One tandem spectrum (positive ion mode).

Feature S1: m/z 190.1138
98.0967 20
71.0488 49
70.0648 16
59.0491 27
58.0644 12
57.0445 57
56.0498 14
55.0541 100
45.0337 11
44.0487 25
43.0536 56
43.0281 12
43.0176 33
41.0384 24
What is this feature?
Fragments with one fitting formula: 57.0445 C2H5N2+. No confident formula. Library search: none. tR 907 s.

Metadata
Organism: Mus musculus
MS platform: Agilent 6545 series quadrupole
Preparation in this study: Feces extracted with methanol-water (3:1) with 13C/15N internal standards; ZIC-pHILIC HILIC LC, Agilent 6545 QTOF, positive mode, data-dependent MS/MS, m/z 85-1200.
Mouse group: B
Material: feces
Time: day 5
Strain: C57BL/6
Data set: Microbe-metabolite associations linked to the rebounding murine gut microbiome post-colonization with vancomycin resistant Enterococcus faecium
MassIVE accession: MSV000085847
